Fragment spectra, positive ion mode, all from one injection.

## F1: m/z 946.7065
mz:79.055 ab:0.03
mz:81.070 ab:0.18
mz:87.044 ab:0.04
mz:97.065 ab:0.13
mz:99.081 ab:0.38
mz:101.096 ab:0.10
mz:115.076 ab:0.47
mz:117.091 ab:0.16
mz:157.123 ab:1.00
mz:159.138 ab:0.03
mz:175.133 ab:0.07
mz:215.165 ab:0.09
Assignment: Fragment formulas: 157.123 C9H17O2+, 115.076 C6H11O2+, 99.081 C6H11O+, 81.070 C6H9+. Best ion formula, uncertain: C48H100NO16+. Confidence 0.57. Observed at 446 s.
Ranked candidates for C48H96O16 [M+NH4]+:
  C=CCOCC(C)OCC(C)OCC(C)OCC(C)OCC(C)OCC(C)OCC(C)OCC(C)OCC(C)OCC(C)OCC(C)OCC(C)OCC(C)OCC(C)OCC(C)O (in silico) 0.10
  C=CCOC(C)COC(C)COC(C)COC(C)COC(C)COC(C)COC(C)COC(C)COC(C)COC(C)COC(C)COC(C)COC(C)COC(C)COC(C)CO (in silico) 0.04
  other 0.86

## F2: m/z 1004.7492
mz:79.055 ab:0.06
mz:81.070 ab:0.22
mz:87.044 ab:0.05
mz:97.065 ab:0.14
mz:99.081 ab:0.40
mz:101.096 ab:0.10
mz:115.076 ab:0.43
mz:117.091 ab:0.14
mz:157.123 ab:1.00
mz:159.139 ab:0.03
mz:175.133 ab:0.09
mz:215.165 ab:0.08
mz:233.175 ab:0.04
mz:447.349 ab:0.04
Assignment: By mass alone: 157.123 C9H17O2+, 117.091 C6H13O2+, 115.076 C6H11O2+, 99.081 C6H11O+, 81.070 C6H9+. Observed at 461 s.

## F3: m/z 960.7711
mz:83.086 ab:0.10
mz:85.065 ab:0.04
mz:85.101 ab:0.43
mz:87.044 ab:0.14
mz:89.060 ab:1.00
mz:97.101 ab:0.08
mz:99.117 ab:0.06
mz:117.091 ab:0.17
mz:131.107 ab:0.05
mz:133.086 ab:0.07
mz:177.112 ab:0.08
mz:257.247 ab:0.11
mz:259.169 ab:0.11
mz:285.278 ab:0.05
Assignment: By mass alone: 117.091 C6H13O2+, 89.060 C4H9O2+, 87.044 C4H7O2+, 85.101 C6H13+, 83.086 C6H11+. Possible markers: 89.060 (polyethylene glycol unit). Observed at 517 s.

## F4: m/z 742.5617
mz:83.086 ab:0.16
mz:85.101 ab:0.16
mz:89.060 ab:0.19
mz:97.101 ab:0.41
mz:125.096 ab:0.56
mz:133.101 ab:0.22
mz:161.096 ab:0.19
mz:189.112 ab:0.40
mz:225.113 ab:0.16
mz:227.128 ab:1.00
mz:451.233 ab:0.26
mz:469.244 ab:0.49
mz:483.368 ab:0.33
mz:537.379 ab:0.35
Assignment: By mass alone: 133.101 C10H13+, 125.096 C8H13O+, 97.101 C7H13+, 89.060 C4H9O2+, 83.086 C6H11+. Possible markers: 89.060 (polyethylene glycol unit). Observed at 485 s.

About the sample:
Source given for the study: Homo sapiens
Mass spectrometer: Q Exactive
Setting: house
Material: surface swab
Extract: ethanol
Project: Homechem LCMS data
Tags: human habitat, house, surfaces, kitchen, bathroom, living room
